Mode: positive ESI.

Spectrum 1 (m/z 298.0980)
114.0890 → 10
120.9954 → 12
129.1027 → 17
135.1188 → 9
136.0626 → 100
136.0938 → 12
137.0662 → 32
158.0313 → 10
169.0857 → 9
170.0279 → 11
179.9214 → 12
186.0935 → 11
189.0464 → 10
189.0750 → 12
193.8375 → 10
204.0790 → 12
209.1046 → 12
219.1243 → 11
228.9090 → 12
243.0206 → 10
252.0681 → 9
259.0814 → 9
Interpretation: Tentative composition C11H16N5O3S+. A better scan would help confirm this. Elutes at 1.2 min.
Fragment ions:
219.1243: C11H15N4O+ (loss of HNO2S)
204.0790: C7H14N3O2S+ (loss of C4H2N2O)
189.0750: C9H9N4O+
189.0464: C10H9N2S+
186.0935: C9H16NOS+
129.1027: C6H13N2O+
120.9954: C3H5O3S+
Chance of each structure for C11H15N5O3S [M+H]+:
5'-methylthioadenosine, CSCC1OC(n2cnc3c(N)ncnc32)C(O)C1O 0.24
something else 0.76

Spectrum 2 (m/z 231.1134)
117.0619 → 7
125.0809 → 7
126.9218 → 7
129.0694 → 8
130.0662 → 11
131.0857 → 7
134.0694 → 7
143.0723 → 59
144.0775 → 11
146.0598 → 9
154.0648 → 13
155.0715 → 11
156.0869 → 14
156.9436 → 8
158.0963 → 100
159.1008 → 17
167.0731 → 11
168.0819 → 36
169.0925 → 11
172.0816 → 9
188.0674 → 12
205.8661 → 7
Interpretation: Likely formula C13H14N2O2 ([M+H]+, ion C13H15N2O2+). Elutes at 2.0 min.
Fragment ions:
167.0731: C12H9N+•
158.0963: C11H12N+ (loss of C2H3NO2)
155.0715: C11H9N+•
154.0648: C11H8N+ (loss of C2H7NO2)
146.0598: C9H8NO+ (loss of C4H7NO)
143.0723: C10H9N+•
131.0857: C10H11+
129.0694: C10H9+
Chance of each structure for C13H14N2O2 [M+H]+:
Tetrahydroharman-3-carboxylic acid, CC1NC(C(=O)O)Cc2c1[nH]c1ccccc21 0.23
something else 0.77

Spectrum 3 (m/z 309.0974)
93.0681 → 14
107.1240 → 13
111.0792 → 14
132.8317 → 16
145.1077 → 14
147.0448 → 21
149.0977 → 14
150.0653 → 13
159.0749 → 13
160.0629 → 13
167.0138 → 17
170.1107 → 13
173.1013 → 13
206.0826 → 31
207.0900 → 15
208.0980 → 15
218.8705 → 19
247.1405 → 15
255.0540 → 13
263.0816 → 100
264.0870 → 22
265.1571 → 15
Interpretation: Losses from the precursor: C6H10O5 to 147.0448. Ranked ion formulas (unconfirmed): C16H13N4O3+ 0.14. Elutes at 3.1 min.

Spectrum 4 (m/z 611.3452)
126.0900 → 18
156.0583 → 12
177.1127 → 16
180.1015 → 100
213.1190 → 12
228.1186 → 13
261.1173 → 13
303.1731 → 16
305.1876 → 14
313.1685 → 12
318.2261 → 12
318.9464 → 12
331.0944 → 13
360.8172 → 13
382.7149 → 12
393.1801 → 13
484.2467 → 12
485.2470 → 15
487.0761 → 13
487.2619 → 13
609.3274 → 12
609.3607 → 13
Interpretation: Likely formula C33H46N4O7 ([M+H]+, ion C33H47N4O7+). A better scan would help confirm this. Elutes at 3.5 min.
Fragment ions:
485.2470: C26H35N3O6+•
484.2467: C31H34NO4+
393.1801: C23H25N2O4+
318.2261: C16H32NO5+
303.1731: C22H23O+
261.1173: C9H17N4O5+
228.1186: C6H18N3O6+
213.1190: C5H17N4O5+
180.1015: C10H14NO2+
126.0900: C7H12NO+

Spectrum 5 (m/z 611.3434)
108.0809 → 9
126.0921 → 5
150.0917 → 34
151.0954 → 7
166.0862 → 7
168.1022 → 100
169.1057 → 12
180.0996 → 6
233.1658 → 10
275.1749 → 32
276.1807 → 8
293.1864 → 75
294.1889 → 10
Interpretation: Tentative composition C33H47N4O7+. Elutes at 3.6 min.
Fragment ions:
293.1864: C16H25N2O3+
275.1749: C16H23N2O2+
233.1658: C14H21N2O+
168.1022: C9H14NO2+
166.0862: C9H12NO2+
150.0917: C9H12NO+
126.0921: C7H12NO+
108.0809: C7H10N+

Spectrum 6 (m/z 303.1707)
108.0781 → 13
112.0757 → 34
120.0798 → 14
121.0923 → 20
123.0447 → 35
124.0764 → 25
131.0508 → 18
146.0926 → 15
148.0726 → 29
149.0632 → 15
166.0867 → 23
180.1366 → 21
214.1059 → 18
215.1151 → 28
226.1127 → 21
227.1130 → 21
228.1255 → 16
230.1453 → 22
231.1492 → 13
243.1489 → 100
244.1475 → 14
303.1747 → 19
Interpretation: Likely formula C17H22N2O3 ([M+H]+, ion C17H23N2O3+). Elutes at 3.7 min.
Fragment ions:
243.1489: C15H19N2O+ (loss of C2H4O2)
231.1492: C14H19N2O+ (loss of C3H4O2)
228.1255: C14H16N2O+•
180.1366: C11H18NO+
166.0867: C9H12NO2+
124.0764: C7H10NO+
123.0447: C7H7O2+
120.0798: C8H10N+
112.0757: C6H10NO+

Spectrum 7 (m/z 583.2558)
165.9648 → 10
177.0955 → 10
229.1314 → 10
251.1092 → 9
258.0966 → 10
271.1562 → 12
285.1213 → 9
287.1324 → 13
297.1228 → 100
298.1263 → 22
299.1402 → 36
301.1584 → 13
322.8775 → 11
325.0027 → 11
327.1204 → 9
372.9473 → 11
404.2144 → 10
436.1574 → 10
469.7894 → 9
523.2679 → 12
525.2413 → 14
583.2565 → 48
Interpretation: Tentative composition C33H35N4O6+. Elutes at 3.9 min.
Fragment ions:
583.2565: C33H35N4O6+ (precursor)
301.1584: C22H21O+
297.1228: C17H17N2O3+
287.1324: C11H19N4O5+
285.1213: C16H17N2O3+
258.0966: C11H16NO6+
229.1314: C14H17N2O+

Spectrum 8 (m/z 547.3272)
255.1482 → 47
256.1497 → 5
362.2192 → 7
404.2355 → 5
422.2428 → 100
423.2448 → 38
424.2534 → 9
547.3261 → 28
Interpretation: Likely formula C32H42N4O4 ([M+H]+, ion C32H43N4O4+). Elutes at 4.0 min.
Fragment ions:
422.2428: C25H32N3O3+
404.2355: C30H30N+
255.1482: C16H19N2O+

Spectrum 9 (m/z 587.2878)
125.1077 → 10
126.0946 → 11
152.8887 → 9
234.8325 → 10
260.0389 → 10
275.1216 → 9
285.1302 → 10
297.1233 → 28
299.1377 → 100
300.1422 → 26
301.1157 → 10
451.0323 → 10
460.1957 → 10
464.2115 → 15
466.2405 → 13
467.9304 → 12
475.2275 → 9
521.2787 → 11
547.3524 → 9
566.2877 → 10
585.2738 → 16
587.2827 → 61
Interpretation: Tentative composition C33H39N4O6+. A better scan would help confirm this. Elutes at 4.0 min.
Fragment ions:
587.2827: C33H39N4O6+ (precursor)
464.2115: C30H28N2O3+•
301.1157: C16H17N2O4+
299.1377: C17H19N2O3+
297.1233: C17H17N2O3+
275.1216: C11H19N2O6+
125.1077: C7H13N2+
Chance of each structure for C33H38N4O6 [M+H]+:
CC=C1C(=Cc2[nH]c(C=c3[nH]c(=CC4=NC(=O)C(CC)=C4C)c(C)c3CCC(=O)O)c(CCC(=O)O)c2C)N=C(O)C1C 0.15
C=Cc1c(CC2=NC(=O)C(CCC(=O)O)=C2C)[nH]c(Cc2[nH]c(CC3=NC(=O)C(CCC(=O)O)=C3C)c(C)c2CC)c1C 0.04
something else 0.81

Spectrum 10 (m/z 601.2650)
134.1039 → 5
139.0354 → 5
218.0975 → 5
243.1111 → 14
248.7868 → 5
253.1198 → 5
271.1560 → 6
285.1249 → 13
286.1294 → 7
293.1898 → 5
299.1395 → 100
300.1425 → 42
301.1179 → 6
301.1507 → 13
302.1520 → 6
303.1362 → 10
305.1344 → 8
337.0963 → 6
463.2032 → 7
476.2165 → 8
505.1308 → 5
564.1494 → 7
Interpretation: Tentative composition C33H37N4O7+. Elutes at 4.0 min.
Fragment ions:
476.2165: C27H30N3O5+
463.2032: C30H27N2O3+
337.0963: C22H13N2O2+
305.1344: C12H21N2O7+
303.1362: C21H19O2+
301.1507: C12H21N4O5+
301.1179: C16H17N2O4+
299.1395: C17H19N2O3+
293.1898: C21H25O+
286.1294: C13H20NO6+
243.1111: C14H15N2O2+
139.0354: C2H7N2O5+

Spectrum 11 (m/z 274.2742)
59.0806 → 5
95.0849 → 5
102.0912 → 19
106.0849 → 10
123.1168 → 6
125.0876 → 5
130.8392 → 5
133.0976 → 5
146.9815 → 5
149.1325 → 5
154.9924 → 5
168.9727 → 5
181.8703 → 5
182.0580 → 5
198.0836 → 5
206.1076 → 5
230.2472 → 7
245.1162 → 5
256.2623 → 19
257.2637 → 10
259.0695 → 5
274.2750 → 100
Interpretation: Tentative composition C16H36NO2+. Elutes at 4.1 min.

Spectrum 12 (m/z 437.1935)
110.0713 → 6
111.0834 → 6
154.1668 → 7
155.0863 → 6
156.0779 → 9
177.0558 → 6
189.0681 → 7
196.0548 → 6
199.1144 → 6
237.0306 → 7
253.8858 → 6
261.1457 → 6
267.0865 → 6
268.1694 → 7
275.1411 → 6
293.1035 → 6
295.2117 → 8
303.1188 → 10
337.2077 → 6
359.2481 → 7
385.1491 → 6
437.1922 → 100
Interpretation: Ion formula C24H30NaO6+; adduct and structure open. Another ion of the same compound would help confirm this. Elutes at 4.5 min.

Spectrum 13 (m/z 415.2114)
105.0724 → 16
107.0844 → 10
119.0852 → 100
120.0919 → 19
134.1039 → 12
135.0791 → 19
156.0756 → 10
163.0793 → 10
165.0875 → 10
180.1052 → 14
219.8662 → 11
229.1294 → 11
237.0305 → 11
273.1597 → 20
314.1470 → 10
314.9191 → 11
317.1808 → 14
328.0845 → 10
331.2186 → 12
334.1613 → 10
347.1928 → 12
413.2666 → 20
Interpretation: Ion formula C24H31O6+; adduct and structure open. A better scan would help confirm this. Much of the strong signal is not assigned to this ion. Elutes at 4.6 min.

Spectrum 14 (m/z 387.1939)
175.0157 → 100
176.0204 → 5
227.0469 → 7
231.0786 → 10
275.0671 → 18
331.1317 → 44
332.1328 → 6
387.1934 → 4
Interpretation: Tentative composition C19H32O6P+. Elutes at 4.9 min.
Fragment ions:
387.1934: C19H32O6P+ (precursor)
331.1317: C15H24O6P+ (loss of C4H8)
275.0671: C11H16O6P+
231.0786: C10H16O4P+
227.0469: C10H12O4P+
175.0157: C6H8O4P+
Chance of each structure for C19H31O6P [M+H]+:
CC(C)(C)c1ccc(OP2(=O)OCC(CO)(CO)CO2)c(C(C)(C)C)c1 (in silico) 0.18
something else 0.82

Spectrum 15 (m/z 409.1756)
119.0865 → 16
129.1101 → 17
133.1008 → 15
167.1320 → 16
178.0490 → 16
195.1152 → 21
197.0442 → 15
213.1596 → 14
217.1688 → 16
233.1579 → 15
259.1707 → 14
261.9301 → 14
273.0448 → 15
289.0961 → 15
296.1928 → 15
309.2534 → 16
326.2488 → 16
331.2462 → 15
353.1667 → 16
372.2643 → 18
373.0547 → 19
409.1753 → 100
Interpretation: Tentative composition C23H25N2O5+. Elutes at 5.0 min.

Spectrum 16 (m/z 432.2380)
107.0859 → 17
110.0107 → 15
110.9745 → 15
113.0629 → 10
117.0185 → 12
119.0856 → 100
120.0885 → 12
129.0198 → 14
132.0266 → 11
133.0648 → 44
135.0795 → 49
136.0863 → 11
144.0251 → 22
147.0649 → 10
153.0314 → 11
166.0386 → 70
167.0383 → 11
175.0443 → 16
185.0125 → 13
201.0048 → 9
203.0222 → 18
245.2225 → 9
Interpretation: Tentative composition C24H34NO6+. Elutes at 5.6 min.

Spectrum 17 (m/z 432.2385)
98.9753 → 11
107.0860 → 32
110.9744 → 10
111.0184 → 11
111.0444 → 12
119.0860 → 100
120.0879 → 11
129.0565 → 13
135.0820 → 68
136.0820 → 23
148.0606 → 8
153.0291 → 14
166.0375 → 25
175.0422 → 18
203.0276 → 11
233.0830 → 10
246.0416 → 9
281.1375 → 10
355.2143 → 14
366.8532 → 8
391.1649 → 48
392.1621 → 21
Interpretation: Tentative composition C24H34NO6+. Elutes at 5.9 min.

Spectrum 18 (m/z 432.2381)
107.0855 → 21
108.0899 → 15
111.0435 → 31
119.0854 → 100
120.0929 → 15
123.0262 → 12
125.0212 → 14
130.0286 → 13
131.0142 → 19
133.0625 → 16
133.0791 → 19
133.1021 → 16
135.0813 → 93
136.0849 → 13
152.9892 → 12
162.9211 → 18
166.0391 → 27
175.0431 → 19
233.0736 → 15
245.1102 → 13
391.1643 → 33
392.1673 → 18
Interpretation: Tentative composition C24H34NO6+. Elutes at 6.0 min.

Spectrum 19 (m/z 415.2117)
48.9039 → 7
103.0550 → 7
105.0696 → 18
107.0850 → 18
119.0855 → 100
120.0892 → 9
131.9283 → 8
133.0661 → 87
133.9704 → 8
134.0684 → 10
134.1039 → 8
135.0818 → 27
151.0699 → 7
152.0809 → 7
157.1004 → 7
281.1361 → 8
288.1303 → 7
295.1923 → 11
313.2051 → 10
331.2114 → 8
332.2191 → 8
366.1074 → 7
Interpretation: Ion formula C24H31O6+; adduct and structure open. A better scan would help confirm this. Elutes at 6.1 min.

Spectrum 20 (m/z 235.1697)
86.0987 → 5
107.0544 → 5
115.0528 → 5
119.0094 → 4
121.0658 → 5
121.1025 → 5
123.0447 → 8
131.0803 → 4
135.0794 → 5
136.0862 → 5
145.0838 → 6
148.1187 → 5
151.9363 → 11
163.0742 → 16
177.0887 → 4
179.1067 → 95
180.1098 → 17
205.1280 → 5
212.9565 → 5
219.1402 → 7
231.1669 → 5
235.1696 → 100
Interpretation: Likely formula C15H22O2 ([M+H]+, ion C15H23O2+). Elutes at 6.4 min.
Fragment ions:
235.1696: C15H23O2+ (precursor)
179.1067: C11H15O2+ (loss of C4H8)
163.0742: C10H11O2+ (loss of C5H12)
135.0794: C9H11O+
123.0447: C7H7O2+
115.0528: C9H7+

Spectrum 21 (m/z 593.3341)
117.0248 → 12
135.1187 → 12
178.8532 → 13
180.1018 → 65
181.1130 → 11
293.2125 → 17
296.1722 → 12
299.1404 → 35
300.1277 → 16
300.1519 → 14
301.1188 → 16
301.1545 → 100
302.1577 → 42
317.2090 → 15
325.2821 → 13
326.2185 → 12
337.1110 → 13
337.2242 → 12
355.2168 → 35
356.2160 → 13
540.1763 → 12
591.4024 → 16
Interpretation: Tentative composition C33H45N4O6+. A better scan would help confirm this. Elutes at 6.9 min.
Fragment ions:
356.2160: C17H30N3O5+
355.2168: C25H27N2+
337.1110: C14H17N4O6+
326.2185: C17H30N2O4+•
325.2821: C19H37N2O2+
317.2090: C20H29O3+
301.1545: C17H21N2O3+
301.1188: C16H17N2O4+
300.1519: C22H20O+•
296.1722: C15H24N2O4+•
293.2125: C21H27N+•
180.1018: C10H14NO2+
Chance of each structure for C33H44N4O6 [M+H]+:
Urobilinogen, CCC1=C(C)C(Cc2[nH]c(Cc3[nH]c(CC4NC(=O)C(C)=C4CC)c(C)c3CCC(=O)O)c(CCC(=O)O)c2C)NC1=O 0.26
CCC1=C(C)C(Cc2[nH]c(Cc3[nH]c(C=C4NC(O)C(C)C4CC)c(C)c3CCC(=O)O)c(CCC(=O)O)c2C)=NC1=O 0.03
CCC1=C(C)C(Cc2[nH]c(Cc3[nH]c(C=C4NC(=O)C(C)C4CC)c(C)c3CCC(O)O)c(CCC(=O)O)c2C)=NC1=O 0.03
something else 0.68

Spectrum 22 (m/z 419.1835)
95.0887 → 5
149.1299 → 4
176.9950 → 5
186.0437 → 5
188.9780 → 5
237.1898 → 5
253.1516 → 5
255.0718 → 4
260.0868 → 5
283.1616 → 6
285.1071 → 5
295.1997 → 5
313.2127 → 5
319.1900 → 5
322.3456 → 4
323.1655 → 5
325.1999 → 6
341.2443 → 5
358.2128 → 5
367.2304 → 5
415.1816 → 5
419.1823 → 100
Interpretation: Tentative composition C24H28NaO5+. Another ion of the same compound would help confirm this. Elutes at 7.0 min.

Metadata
Organism: Homo sapiens
Instrument: maXis
Preparation in this study: C18 reversed-phase LC-MS/MS, positive polarity, maXis instrument.
Clinical group: inflammatory bowel disease
Material: stool
Method: C18 LC-MS/MS, positive mode, maXis
Study: IBD Biobank Stool Samples - C18-LC-MS/MS Positive Polarity
